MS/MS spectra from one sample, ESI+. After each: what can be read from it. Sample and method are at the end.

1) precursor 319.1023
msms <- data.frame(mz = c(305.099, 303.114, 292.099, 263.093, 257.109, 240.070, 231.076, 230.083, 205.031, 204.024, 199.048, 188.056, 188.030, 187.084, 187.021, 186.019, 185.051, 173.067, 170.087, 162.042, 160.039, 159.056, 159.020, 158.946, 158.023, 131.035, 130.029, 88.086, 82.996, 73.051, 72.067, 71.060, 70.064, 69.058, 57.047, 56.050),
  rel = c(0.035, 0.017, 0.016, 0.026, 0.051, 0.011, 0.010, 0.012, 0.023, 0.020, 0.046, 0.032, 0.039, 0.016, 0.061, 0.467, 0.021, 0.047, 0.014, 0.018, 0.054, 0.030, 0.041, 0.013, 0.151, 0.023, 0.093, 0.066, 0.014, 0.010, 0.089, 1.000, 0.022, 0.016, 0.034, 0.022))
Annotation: Small ions: 88.086 C3H10N3+, 71.060 C3H7N2+. Candidate ion formulas, none certain: C14H15N4O5+ 0.36. Eluted at 0.5 min.

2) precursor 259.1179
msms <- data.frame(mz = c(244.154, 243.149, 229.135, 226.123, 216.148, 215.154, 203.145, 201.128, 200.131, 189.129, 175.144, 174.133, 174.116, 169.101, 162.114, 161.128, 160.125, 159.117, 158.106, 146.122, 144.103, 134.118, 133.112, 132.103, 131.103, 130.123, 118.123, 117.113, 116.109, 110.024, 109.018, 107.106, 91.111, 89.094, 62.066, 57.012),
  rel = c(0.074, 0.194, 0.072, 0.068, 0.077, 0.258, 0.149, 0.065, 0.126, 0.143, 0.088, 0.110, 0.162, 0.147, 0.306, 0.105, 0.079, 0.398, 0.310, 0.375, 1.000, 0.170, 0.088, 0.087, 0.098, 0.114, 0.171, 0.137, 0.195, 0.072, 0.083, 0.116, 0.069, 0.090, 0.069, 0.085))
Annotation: Small ions: 117.113 C4H13N4+, 110.024 C5H4NO2+. Eluted at 0.5 min.

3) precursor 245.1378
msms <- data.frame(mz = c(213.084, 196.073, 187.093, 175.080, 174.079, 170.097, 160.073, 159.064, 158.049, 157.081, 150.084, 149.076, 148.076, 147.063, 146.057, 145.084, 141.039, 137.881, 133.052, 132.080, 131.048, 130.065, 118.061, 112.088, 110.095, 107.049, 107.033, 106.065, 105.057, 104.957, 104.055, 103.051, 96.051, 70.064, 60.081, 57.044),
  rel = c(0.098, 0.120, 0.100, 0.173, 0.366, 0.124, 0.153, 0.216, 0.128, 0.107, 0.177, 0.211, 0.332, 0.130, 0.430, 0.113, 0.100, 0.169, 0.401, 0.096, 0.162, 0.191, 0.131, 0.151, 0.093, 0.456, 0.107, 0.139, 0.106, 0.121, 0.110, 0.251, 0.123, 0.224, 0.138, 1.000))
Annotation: Small ions: 170.097 C12H12N+, 107.033 C3H7O4+, 106.065 C7H8N+, 70.064 C4H8N+, 60.081 C3H10N+, 57.044 C2H5N2+. Possible markers: 70.064 (proline immonium). Eluted at 0.7 min.

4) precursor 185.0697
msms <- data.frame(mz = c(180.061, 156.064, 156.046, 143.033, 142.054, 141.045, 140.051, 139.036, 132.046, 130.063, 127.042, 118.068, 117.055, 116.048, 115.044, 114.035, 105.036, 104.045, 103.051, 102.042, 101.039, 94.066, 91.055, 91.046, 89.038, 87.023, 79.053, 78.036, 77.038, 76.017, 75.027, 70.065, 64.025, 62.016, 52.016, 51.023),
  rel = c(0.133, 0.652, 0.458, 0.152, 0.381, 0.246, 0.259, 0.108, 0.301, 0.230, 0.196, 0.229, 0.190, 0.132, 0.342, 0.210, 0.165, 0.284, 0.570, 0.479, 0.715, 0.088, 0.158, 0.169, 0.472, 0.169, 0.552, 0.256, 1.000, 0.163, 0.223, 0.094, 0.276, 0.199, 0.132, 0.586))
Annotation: Small ions: 117.055 C5H9O3+, 101.039 C8H5+, 94.066 C6H8N+, 91.055 C7H7+, 70.065 C4H8N+. Possible markers: 91.055 (benzyl or tropylium). Eluted at 0.8 min.

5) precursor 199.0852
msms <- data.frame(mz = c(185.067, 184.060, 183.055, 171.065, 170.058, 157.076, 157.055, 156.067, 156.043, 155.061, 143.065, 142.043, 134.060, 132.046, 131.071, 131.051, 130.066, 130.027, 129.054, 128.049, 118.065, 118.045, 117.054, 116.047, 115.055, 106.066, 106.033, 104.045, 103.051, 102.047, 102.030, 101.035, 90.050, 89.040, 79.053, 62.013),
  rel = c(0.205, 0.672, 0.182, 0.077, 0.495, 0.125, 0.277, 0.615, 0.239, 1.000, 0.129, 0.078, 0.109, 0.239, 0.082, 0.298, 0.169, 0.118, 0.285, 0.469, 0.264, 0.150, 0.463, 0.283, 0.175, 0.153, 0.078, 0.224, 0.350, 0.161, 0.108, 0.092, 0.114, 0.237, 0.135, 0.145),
  annotation = c(NA, NA, "C11H7N2O+ (loss of CH4)", NA, NA, "C10H9N2+ (loss of C2H2O)", NA, NA, "C10H6NO+ (loss of C2H5N)", "C10H7N2+ (loss of C2H4O)", NA, NA, "C8H8NO+ (loss of C4H3N)", "C8H6NO+ (loss of C4H5N)", NA, NA, "C9H8N+ (loss of C3H3NO)", NA, NA, "C9H6N+ (loss of C3H5NO)", "C8H8N+ (loss of C4H3NO)", NA, NA, NA, "C9H7+ (loss of C3H4N2O)", "C7H8N+ (loss of C5H3NO)", NA, NA, NA, NA, NA, NA, NA, "C7H5+ (loss of C5H6N2O)", "C6H7+ (loss of C6H4N2O)", NA))
Annotation: Ion formula probably C12H11N2O+. (p = 0.86). Eluted at 0.8 min.
Possible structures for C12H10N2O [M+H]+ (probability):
Harmol, Cc1[nH]ccc2c1[nH]c1cc(=O)ccc12 (0.19)
something else (0.81)

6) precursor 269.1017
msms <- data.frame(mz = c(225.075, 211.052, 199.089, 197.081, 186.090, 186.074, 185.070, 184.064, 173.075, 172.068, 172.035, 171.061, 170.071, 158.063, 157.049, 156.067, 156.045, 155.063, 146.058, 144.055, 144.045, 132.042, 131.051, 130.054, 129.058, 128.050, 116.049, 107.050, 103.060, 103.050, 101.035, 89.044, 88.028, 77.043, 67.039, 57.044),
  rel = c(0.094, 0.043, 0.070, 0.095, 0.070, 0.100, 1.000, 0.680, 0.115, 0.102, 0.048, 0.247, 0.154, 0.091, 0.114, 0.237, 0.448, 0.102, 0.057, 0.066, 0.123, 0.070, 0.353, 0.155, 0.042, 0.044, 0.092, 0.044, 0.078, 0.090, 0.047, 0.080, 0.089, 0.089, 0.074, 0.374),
  annotation = c("C12H9N4O+ (loss of C2H4O)", "C12H7N2O2+ (loss of C2H6N2)", NA, "C11H9N4+ (loss of C3H4O2)", "C12H12NO+ (loss of C2HN3O)", NA, "C11H9N2O+ (loss of C3H4N2O)", NA, NA, NA, NA, NA, "C10H8N3+ (loss of C4H5NO2)", NA, NA, NA, "C10H6NO+ (loss of C4H7N3O)", NA, NA, "C8H6N3+ (loss of C6H7NO2)", "C9H6NO+ (loss of C5H7N3O)", NA, NA, NA, NA, "C9H6N+ (loss of C5H7N3O2)", "C8H6N+ (loss of C6H7N3O2)", "C7H7O+ (loss of C7H6N4O)", NA, "C3H7N2O2+ (loss of C11H6N2)", "C3H5N2O2+ (loss of C11H8N2)", NA, NA, NA, NA, "C2H5N2+"))
Annotation: Ion formula probably C14H13N4O2+. Another ion of the same compound would help confirm this. (p = 0.69). Eluted at 0.8 min.

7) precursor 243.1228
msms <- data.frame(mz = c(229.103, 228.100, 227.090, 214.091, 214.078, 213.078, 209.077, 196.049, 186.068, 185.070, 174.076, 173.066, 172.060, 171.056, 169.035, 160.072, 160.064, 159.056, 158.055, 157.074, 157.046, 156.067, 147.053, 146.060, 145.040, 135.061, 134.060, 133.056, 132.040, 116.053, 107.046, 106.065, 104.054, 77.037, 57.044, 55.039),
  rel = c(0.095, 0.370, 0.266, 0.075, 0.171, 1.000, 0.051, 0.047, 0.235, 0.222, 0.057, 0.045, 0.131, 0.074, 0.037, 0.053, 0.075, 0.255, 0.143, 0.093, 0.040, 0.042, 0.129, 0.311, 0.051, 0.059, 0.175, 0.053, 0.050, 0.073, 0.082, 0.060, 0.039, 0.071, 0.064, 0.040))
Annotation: Small ions: 57.044 C2H5N2+. Candidate ion formulas, none certain: C13H15N4O+ 0.32. Eluted at 0.8 min.

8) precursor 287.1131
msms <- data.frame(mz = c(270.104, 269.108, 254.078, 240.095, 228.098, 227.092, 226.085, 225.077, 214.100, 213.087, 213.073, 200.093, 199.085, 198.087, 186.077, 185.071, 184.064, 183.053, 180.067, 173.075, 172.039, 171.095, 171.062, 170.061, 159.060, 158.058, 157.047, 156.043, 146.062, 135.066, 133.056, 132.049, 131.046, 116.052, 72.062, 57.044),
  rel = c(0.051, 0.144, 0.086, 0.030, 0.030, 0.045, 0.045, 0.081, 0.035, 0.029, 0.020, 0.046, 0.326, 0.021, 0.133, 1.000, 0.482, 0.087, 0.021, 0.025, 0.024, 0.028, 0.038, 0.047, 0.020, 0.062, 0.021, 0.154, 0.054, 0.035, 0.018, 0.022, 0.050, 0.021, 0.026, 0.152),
  annotation = c(NA, NA, NA, NA, NA, "C12H11N4O+ (loss of C2H4O2)", NA, "C12H9N4O+ (loss of C2H6O2)", NA, NA, NA, NA, "C12H11N2O+ (loss of C2H4N2O2)", NA, NA, "C11H9N2O+ (loss of C3H6N2O2)", NA, NA, NA, NA, NA, NA, NA, "C11H8NO+ (loss of C3H7N3O2)", NA, NA, NA, NA, NA, NA, NA, NA, "C4H7N2O3+ (loss of C10H8N2)", NA, NA, "C2H5N2+"))
Annotation: C14H15N4O3+; most likely C14H14N4O3 as [M+H]+. No structure assigned. (p = 0.75). Eluted at 0.8 min.

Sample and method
Study design: The study prioritised one sponge extract containing a new alkaloid family.
Method: UPLC-QTOF MS/MS, Agilent 6545
Run type: standard
Study: Marine Specimens Lab
MassIVE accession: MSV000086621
